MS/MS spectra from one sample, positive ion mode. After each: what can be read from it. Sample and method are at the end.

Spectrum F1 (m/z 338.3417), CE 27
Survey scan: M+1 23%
338.3393 100 C22H44NO+ precursor
97.1006 86 C7H13+
83.0851 64 C6H11+
135.1160 54 C10H15+
121.1004 52 C9H13+
321.3129 51 C22H41O+ loss of NH3
303.3027 49 C22H39+ loss of H2O + NH3
95.0850 49 C7H11+
149.0586 46
109.1007 44 C8H13+
ID: Likely formula C22H43NO ([M+H]+, ion C22H44NO+). Class: Fatty Acyls. Observed at 16.4 min.

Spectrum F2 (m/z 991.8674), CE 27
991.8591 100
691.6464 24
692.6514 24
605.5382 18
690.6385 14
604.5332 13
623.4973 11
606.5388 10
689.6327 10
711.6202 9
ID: Best ion formula, uncertain: C63H116NaO6+. The spectrum may be mixed. Observed at 16.4 min.

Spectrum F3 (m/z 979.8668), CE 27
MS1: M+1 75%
979.8593 100 C62H116NaO6+ precursor
697.6051 7 C44H82NaO4+
625.5125 4 C39H70NaO4+
603.5311 3
699.6207 3 C44H84NaO4+
675.6247 3
108.8713 3
677.6396 2
723.6217 2 C46H84NaO4+
108.8760 2
ID: Likely formula C62H116O6 ([M+Na]+, ion C62H116NaO6+). Observed at 16.3 min.

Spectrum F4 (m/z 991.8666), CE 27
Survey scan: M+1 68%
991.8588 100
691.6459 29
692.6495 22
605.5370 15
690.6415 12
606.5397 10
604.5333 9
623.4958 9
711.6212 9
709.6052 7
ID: Best ion formula, uncertain: C63H116NaO6+. Observed at 16.3 min.

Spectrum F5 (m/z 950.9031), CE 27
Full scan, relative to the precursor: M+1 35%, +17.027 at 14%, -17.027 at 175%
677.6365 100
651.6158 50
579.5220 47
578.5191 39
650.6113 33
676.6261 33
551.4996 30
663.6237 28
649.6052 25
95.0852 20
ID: The ion is C60H118NO6+. What was isolated is the M+2 isotope of that ion. Observed at 16.4 min.

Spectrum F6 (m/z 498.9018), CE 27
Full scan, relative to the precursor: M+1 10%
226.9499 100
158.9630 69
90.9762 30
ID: Reads as salt cluster ion (C7H3O10F6Na6+). Observed at 16.4 min.

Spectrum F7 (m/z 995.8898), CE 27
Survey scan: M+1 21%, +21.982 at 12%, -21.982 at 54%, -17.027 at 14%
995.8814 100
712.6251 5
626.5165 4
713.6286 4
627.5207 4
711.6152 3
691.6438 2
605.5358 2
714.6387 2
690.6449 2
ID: Best ion formula, uncertain: C63H118NaO6+. What was isolated is the M+2 isotope of that ion. Observed at 16.3 min.

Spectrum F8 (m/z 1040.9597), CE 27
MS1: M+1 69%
743.6860 100 C49H91O4+
599.4987 60 C39H67O4+
95.0851 13 C7H11+
263.2347 11 C18H31O+
81.0692 9 C6H9+
741.6696 6 C49H89O4+
109.1003 6 C8H13+
685.6085 5 C45H81O4+
745.7052 5 C49H93O4+
245.2240 5 C18H29+
ID: Best ion formula, uncertain: C67H126NO6+. Observed at 16.5 min.

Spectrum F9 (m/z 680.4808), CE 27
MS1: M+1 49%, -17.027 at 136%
551.3245 100 C34H48O4P+
607.3868 83 C38H56O4P+ loss of C4H11N
495.2621 67 C30H40O4P+
663.4489 35 C42H64O4P+ loss of NH3
439.1993 6 C26H32O4P+
ID: [M+NH4]+ of C42H63O4P; probably Tris(2,4-di-tert-butylphenyl)phosphate, CC(C)(C)c1ccc(OP(=O)(Oc2ccc(C(C)(C)C)cc2C(C)(C)C)Oc2ccc(C(C)(C)C)cc2C(C)(C)C)c(C(C)(C)C)c1 or a near isomer. Observed at 16.3 min.
Ranked candidates for C42H63O4P [M+NH4]+: 41% Tris(2,4-di-tert-butylphenyl)phosphate, CC(C)(C)c1ccc(OP(=O)(Oc2ccc(C(C)(C)C)cc2C(C)(C)C)Oc2ccc(C(C)(C)C)cc2C(C)(C)C)c(C(C)(C)C)c1 | 4% tris(3,5-ditert-butylphenyl) phosphate, CC(C)(C)c1cc(OP(=O)(Oc2cc(C(C)(C)C)cc(C(C)(C)C)c2)Oc2cc(C(C)(C)C)cc(C(C)(C)C)c2)cc(C(C)(C)C)c1 | 55% not listed

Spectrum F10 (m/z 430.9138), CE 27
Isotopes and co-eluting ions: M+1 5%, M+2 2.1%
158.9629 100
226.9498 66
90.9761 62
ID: Reads as salt cluster ion (C6H6O12Na7+). Observed at 16.3 min.

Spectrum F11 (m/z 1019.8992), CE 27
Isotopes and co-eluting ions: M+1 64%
1019.8898 100 C65H120NaO6+ precursor
623.4971 10 C39H68NaO4+
737.6365 7 C47H86NaO4+
739.6524 6 C47H88NaO4+
715.6523 3 C45H88NaO4+
619.3963 3
112.9624 3
717.6708 3
859.4716 3
687.6300 3
ID: Best ion formula, uncertain: C65H120NaO6+. Observed at 16.4 min.

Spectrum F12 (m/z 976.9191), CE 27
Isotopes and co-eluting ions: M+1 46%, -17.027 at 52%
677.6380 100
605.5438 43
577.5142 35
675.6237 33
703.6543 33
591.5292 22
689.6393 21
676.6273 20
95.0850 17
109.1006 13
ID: Best ion formula, uncertain: C62H120NO6+. Observed at 16.4 min.

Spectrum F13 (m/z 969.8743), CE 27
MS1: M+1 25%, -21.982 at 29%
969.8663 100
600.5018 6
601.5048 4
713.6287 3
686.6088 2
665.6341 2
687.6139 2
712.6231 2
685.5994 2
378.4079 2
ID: The ion is C61H116NaO6+. What was isolated is the M+2 isotope of that ion. Observed at 16.4 min.

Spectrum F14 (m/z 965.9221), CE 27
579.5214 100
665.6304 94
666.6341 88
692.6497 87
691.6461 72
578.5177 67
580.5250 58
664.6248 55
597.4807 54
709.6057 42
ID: The ion is C60H121N2O6+. Another ion of the same compound would help confirm this. The spectrum may be mixed. Observed at 16.4 min.

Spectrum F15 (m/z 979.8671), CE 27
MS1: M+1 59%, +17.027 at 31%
979.8594 100 C62H116NaO6+ precursor
697.6047 8 C44H82NaO4+
625.5121 6 C39H70NaO4+
108.8718 5
677.6391 3
675.6265 3 C44H83O4+
734.9868 3
265.2524 2
95.0848 2 C7H11+
399.8396 2
ID: Likely formula C62H116O6 ([M+Na]+, ion C62H116NaO6+). This scan alone may not settle the call. Observed at 16.4 min.

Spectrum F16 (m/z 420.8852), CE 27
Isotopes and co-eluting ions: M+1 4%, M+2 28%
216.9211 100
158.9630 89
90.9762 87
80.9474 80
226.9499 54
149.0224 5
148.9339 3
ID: Reads as inorganic or metal-containing ion. Observed at 16.4 min.

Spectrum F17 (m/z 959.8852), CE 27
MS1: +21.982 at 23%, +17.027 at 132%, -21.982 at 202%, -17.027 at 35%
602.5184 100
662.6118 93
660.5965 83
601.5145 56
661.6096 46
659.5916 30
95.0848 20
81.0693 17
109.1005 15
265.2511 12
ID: The ion is C61H116NO6+. What was isolated is the M+1 isotope of that ion. Observed at 16.3 min.

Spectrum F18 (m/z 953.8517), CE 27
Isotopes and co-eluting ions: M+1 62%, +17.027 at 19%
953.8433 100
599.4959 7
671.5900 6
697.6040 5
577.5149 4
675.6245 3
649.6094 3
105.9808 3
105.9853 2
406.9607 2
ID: Best ion formula, uncertain: C62H113O6+. This scan alone may not settle the call. Observed at 16.3 min.

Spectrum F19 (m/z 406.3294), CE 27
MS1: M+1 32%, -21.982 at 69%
360.3211 100 C22H43NNaO+ loss of CH2O2
406.3262 61 C23H45NNaO3+ precursor
ID: Best ion formula, uncertain: C23H45NNaO3+. This scan alone may not settle the call. Observed at 16.4 min.
Ranked candidates for C23H45NO3 [M+Na]+: 19% Serinolamide A, CCCCCCCCCCCCCC=CCCC(=O)N(C)C(CO)COC | 3% 11-(dodecanoylamino)undecanoic acid, CCCCCCCCCCCC(=O)NCCCCCCCCCCC(=O)O | 78% not listed

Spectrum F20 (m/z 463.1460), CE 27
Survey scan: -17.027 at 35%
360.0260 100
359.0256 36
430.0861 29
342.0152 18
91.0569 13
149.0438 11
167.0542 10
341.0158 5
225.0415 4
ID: Reads as siloxane background ion. This scan alone may not settle the call. Observed at 16.3 min.

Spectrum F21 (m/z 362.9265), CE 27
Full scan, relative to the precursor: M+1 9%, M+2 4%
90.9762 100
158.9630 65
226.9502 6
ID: Reads as salt cluster ion (C5H5O10Na6+). Observed at 16.4 min.

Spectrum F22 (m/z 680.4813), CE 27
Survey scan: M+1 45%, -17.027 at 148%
551.3248 100 C34H48O4P+
607.3873 84 C38H56O4P+ loss of C4H11N
495.2625 64 C30H40O4P+
663.4492 34 C42H64O4P+ loss of NH3
439.2002 7 C26H32O4P+
ID: [M+NH4]+ of C42H63O4P; probably Tris(2,4-di-tert-butylphenyl)phosphate, CC(C)(C)c1ccc(OP(=O)(Oc2ccc(C(C)(C)C)cc2C(C)(C)C)Oc2ccc(C(C)(C)C)cc2C(C)(C)C)c(C(C)(C)C)c1 or a near isomer. Class: Organic phosphoric acids and derivatives. Observed at 16.4 min.
Ranked candidates for C42H63O4P [M+NH4]+: 41% Tris(2,4-di-tert-butylphenyl)phosphate, CC(C)(C)c1ccc(OP(=O)(Oc2ccc(C(C)(C)C)cc2C(C)(C)C)Oc2ccc(C(C)(C)C)cc2C(C)(C)C)c(C(C)(C)C)c1 | 4% tris(3,5-ditert-butylphenyl) phosphate, CC(C)(C)c1cc(OP(=O)(Oc2cc(C(C)(C)C)cc(C(C)(C)C)c2)Oc2cc(C(C)(C)C)cc(C(C)(C)C)c2)cc(C(C)(C)C)c1 | 55% not listed

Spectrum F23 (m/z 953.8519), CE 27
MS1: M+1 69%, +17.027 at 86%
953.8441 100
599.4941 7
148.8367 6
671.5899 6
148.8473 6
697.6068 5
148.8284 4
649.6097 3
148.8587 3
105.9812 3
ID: The ion is C60H114NaO6+. This scan alone may not settle the call. Observed at 16.4 min.

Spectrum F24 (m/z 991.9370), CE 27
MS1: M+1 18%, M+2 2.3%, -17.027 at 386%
691.6462 100
692.6501 92 C44H86NO4+
605.5369 81
690.6404 56
606.5402 49 C38H72NO4+
604.5345 43
623.4958 42
689.6349 41 C40H85N2O6+
711.6216 27 C42H83N2O6+
709.6053 24 C42H81N2O6+
ID: The ion is C62H123N2O6+. Another ion of the same compound would help confirm this. Observed at 16.3 min.

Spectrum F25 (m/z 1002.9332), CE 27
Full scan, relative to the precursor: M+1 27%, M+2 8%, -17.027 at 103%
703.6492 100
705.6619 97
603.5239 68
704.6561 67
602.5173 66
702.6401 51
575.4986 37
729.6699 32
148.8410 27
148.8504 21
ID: The ion is C64H122NO6+. What was isolated is the M+2 isotope of that ion. Observed at 16.3 min.

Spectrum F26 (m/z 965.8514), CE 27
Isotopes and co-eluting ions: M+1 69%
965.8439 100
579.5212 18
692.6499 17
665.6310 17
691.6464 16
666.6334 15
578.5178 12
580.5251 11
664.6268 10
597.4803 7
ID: Best ion formula, uncertain: C61H114NaO6+. Observed at 16.4 min.

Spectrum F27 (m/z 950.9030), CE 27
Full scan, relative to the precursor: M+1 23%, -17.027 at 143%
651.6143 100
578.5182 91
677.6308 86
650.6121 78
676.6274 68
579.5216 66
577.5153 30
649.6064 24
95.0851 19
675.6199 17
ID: The ion is C60H118NO6+. What was isolated is the M+2 isotope of that ion. Observed at 16.3 min.

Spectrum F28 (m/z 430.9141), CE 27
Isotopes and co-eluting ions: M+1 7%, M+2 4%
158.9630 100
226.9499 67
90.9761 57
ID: Reads as salt cluster ion (C6H6O12Na7+). Observed at 16.4 min.

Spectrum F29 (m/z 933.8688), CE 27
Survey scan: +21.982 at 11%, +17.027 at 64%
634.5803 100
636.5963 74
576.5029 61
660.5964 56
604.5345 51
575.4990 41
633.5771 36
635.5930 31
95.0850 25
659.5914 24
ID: The ion is C59H114NO6+. What was isolated is the M+1 isotope of that ion. Observed at 16.3 min.

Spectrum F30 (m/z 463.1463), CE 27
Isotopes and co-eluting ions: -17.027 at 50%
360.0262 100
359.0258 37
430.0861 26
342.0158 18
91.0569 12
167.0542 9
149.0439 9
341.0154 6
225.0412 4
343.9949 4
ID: Reads as siloxane background ion. Observed at 16.4 min.

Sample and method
Organism or sample type: Helicoverpa armigera
MS platform: Thermo Fusion Tribrid Orbitrap
Study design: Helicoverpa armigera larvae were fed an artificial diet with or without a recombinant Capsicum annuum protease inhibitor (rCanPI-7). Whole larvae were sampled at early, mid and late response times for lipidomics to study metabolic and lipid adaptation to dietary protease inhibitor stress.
Material: whole larvae
Treatment: artificial diet (control)
Time: early response (0.5-6 h)
Medium: artificial diet
Method: positive mode
Study: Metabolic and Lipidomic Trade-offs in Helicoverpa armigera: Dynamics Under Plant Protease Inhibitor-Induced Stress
